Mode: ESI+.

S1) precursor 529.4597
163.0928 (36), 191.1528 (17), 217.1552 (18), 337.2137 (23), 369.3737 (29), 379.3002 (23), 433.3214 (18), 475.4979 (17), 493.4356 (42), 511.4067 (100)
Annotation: Ion formula C35H61O3+; adduct and structure open. This scan alone may not settle the call. Much of the strong signal is not assigned to this ion. RT 19.8 min.

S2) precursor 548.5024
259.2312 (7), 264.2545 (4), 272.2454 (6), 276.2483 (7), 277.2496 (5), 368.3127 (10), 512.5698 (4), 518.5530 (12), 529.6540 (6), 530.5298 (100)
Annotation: Ion formula C35H66NO3+; adduct and structure open. This scan alone may not settle the call. Much of the strong signal is not assigned to this ion. RT 19.9 min.

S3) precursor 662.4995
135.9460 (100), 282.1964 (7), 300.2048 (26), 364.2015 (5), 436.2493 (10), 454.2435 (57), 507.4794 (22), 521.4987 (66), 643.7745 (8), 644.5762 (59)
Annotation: Reads as inorganic or metal-containing ion. This scan alone may not settle the call. RT 19.6 min.

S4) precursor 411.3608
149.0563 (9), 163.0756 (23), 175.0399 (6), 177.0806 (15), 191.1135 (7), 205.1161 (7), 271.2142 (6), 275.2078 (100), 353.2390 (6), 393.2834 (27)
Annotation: Ion formula C29H47O+; adduct and structure open. This scan alone may not settle the call. Much of the strong signal is not assigned to this ion. RT 19.8 min.

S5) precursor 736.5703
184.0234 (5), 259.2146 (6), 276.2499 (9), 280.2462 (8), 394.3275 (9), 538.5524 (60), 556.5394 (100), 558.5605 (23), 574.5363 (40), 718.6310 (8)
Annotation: C43H78NO8+; most likely C43H77NO8 as [M+H]+. No structure assigned. This scan alone may not settle the call. RT 19.8 min.
Peak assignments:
  m/z 558.5605 C38H72NO+
  m/z 538.5524 C35H72NO2+
  m/z 184.0234 C7H6NO5+

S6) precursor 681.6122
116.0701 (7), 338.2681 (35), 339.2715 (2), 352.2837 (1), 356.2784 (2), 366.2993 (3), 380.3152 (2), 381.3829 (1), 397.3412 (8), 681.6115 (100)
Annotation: Ion formula probably C41H81N2O5+. RT 19.7 min.
Peak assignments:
  m/z 681.6115 precursor
  m/z 397.3412 C23H45N2O3+
  m/z 380.3152 C23H42NO3+
  m/z 366.2993 C22H40NO3+
  m/z 356.2784 C20H38NO4+
  m/z 338.2681 C20H36NO3+
  m/z 116.0701 C5H10NO2+
Chance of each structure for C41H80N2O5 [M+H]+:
  0.24 CCCCCCCCCCCCCCCCCC(=O)OC(CCCCCCCCC)CCCCCCCC(=O)NC(CCCN)C(=O)O
  0.11 CCCCCCCCCCCCCCCCCC(=O)OC(CCCCCCCCCCCCCCC)CC(=O)NC(CCCN)C(=O)O
  0.06 5-amino-2-(9-hexadecanoyloxyicosanoylamino)pentanoic acid, CCCCCCCCCCCCCCCC(=O)OC(CCCCCCCCCCC)CCCCCCCC(=O)NC(CCCN)C(=O)O
  0.59 none of these

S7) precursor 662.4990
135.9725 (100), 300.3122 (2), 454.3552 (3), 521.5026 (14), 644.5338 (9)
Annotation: Reads as inorganic or metal-containing ion. This scan alone may not settle the call. RT 19.8 min.

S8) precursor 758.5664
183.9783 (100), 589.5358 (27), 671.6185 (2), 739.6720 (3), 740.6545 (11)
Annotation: Ion formula probably C42H81NO8P+. This scan alone may not settle the call. RT 19.9 min.

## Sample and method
Source given for the study: soil microbial community
MS platform: LTQ Orbitrap Velos Pro
Preparation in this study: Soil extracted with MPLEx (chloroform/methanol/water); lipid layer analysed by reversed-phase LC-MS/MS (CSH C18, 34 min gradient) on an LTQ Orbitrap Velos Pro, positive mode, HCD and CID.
Method: LC-MS/MS positive mode, reversed-phase lipidomics
Time: 90 min after wet-up
Material: arid grassland soil
Treatment: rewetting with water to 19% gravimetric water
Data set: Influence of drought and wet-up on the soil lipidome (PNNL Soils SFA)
